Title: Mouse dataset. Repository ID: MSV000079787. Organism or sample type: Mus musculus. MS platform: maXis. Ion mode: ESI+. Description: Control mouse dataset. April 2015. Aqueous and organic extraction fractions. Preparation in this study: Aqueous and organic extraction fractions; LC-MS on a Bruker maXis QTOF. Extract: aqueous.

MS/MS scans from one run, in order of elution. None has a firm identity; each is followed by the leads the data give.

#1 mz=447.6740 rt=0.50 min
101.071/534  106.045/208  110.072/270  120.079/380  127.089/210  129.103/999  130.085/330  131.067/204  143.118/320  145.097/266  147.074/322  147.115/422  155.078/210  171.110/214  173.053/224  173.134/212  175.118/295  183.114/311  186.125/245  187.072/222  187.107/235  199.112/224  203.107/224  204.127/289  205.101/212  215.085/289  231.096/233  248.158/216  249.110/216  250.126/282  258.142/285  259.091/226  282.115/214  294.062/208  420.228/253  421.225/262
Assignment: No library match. Formula: undetermined. Small ions: 101.071 C4H9N2O+.

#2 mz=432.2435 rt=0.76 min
101.073/160  102.055/183[C4H8NO2+]  129.065/175[C5H9N2O2+]  129.102/257  130.053/211[C8H6N2+•]  140.074/157  141.068/157  143.081/177[C6H11N2O2+]  147.113/174[C6H15N2O2+]  151.088/180  157.132/319  159.077/193[C6H11N2O3+]  169.134/162[C9H17N2O+]  170.060/198[C11H8NO+]  175.118/154[C6H15N4O2+]  185.091/169[C8H13N2O3+]  185.128/157[C9H17N2O2+]  187.142/200  196.145/964[C10H18N3O+]  197.130/518  199.082/172  201.084/156  202.083/185[C7H12N3O4+]  203.099/162  203.138/160[C9H19N2O3+]  214.154/999[C10H20N3O2+]  215.135/264  224.135/280[C6H18N5O4+]  228.111/156[C10H16N2O4+•]  230.110/305  231.038/151  242.146/254[C6H20N5O5+]  276.206/151[C16H26N3O+]  312.151/156[C9H22N5O7+]  313.188/183[C14H25N4O4+]  414.232/234[C18H32N5O6+ loss of H2O]
Assignment: Likely formula C18H33N5O7 ([M+H]+, ion C18H34N5O7+). A better scan would help confirm this. Estimated probability 0.84.
Ranked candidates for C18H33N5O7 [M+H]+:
  CC(C)CC(NC(=O)C(N)CCC(N)=O)C(=O)NC(C)C(=O)NC(C(=O)O)C(C)O (in silico) 11%
  other 89%

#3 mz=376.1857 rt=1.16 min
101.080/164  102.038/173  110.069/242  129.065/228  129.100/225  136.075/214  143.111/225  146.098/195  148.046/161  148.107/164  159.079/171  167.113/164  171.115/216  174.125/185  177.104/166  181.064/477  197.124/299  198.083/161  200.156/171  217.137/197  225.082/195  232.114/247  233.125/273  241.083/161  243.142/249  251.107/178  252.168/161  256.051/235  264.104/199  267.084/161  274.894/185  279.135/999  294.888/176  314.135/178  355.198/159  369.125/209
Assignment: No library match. Formula: undetermined. Mass differences fit C6H8O6 to 200.156. Small ions: 148.107 C5H14N3O2+, 129.065 C5H9N2O2+.

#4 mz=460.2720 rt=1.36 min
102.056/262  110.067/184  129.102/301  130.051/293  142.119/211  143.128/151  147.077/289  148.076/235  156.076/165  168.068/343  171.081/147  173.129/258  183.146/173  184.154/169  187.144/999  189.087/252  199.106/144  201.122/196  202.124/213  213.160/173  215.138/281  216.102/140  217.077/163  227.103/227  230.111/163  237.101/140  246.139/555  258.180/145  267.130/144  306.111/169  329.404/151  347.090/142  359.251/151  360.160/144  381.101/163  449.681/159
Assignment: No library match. Formula: undetermined. Small ions: 143.128 C6H15N4+, 102.056 C4H8NO2+.

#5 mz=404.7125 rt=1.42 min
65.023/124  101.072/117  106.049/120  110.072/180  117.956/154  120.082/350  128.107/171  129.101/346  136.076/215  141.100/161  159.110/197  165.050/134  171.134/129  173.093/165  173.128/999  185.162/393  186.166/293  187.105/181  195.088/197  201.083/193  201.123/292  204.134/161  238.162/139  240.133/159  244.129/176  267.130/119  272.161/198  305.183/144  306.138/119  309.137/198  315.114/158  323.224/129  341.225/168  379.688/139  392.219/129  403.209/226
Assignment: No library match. Formula: undetermined. Small ions: 128.107 C7H14NO+, 106.049 C3H8NO3+.

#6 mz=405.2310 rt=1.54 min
102.054/159  110.069/186  120.081/97  123.846/83  129.100/191  130.054/153  130.086/133[C6H12NO2+]  132.100/84  143.115/86  145.100/125[C11H13+]  148.061/80[C5H10NO4+]  153.062/85  166.061/83[C7H8N3O2+]  173.096/109[C12H13O+]  173.129/999[C8H17N2O2+]  176.071/90[C10H10NO2+]  194.090/85  197.127/104[C10H17N2O2+]  201.123/493[C9H17N2O3+]  202.127/164  205.114/105  212.074/88  253.119/81  255.071/90  255.144/109  272.202/81  282.115/97  296.895/99  301.150/114[C12H21N4O5+]  318.177/94  321.220/85  321.969/116  337.202/86  343.177/84  356.138/83  362.654/81
Assignment: Tentative composition C17H33N4O7+. A better scan would help confirm this. Estimated probability 0.62.

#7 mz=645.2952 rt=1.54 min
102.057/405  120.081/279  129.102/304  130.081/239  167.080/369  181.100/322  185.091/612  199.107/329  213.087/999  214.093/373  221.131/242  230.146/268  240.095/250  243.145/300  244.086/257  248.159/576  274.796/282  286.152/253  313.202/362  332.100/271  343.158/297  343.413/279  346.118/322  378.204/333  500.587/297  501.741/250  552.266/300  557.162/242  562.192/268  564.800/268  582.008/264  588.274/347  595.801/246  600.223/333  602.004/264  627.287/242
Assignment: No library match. Tentative formulas, best first: C28H45N4O13+ (82% of fragment height). Mass differences fit H2O to 627.287.

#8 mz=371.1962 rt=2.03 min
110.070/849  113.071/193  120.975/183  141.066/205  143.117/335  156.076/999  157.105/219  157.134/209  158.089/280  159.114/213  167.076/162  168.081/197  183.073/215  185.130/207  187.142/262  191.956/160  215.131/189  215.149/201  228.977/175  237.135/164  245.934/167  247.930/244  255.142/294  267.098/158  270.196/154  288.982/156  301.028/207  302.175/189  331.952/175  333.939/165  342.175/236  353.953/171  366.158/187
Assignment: Tentative composition C21H27N2O4+. Some main peaks are unassigned, so the spectrum may be mixed.

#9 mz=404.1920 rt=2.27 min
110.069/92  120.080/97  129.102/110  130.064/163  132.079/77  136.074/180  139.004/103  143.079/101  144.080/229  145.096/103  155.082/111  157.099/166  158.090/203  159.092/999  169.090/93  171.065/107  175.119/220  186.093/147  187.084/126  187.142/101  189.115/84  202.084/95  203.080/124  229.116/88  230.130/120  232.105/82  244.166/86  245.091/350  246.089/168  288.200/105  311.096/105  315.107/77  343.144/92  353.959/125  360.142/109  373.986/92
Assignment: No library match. Formula: undetermined. Small ions: 145.096 C6H13N2O2+, 144.080 C10H10N+.

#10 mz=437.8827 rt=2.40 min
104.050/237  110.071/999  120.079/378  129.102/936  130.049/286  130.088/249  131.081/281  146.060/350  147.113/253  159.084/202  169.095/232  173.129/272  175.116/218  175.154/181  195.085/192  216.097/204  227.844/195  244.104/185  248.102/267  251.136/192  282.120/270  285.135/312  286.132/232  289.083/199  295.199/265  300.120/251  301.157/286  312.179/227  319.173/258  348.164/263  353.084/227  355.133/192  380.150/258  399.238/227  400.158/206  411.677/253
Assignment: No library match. Formula: undetermined. Small ions: 131.081 C5H11N2O2+, 104.050 C7H6N+.

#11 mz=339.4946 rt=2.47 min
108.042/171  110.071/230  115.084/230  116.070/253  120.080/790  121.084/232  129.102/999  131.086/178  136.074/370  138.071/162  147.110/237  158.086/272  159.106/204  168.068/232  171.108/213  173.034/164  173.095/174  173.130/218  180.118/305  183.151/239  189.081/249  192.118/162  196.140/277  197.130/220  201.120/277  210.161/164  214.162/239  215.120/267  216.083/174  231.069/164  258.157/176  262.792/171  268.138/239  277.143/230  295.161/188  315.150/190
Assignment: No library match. Formula: undetermined. Small ions: 131.086 C10H11+, 116.070 C5H10NO2+.

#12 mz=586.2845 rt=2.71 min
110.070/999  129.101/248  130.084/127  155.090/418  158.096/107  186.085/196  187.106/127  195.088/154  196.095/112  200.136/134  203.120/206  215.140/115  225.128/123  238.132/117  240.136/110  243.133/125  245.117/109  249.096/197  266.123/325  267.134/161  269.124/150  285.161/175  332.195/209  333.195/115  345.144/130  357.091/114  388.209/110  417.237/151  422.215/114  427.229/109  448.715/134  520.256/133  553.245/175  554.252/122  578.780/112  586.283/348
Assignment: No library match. Formula: undetermined. Small ions: 158.096 C11H12N+.

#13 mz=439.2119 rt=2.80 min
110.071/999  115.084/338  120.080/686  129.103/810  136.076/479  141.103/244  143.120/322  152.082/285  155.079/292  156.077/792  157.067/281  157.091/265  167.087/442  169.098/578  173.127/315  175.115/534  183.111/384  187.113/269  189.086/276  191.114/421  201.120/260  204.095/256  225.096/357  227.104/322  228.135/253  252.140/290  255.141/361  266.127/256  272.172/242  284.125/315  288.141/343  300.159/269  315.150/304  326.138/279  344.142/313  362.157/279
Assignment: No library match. Formula: undetermined. Small ions: 141.103 C7H13N2O+.

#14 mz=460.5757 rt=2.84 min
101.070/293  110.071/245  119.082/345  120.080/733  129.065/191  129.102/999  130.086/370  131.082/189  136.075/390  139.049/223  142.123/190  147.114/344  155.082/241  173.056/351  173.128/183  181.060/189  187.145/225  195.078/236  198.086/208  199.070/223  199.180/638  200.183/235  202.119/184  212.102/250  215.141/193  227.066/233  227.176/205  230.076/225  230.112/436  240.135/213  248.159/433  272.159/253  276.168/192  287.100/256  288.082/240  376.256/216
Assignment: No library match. Formula: undetermined. Small ions: 129.065 C5H9N2O2+, 101.070 C4H9N2O+.

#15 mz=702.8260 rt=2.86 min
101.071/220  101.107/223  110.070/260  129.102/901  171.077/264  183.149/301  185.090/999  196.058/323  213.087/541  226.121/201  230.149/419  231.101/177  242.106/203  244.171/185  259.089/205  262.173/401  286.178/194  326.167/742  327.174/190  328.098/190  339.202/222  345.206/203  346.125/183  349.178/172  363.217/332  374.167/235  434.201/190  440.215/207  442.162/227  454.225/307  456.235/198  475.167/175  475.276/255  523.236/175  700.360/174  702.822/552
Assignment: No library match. Formula: undetermined. Small ions: 101.107 C5H13N2+, 101.071 C4H9N2O+.
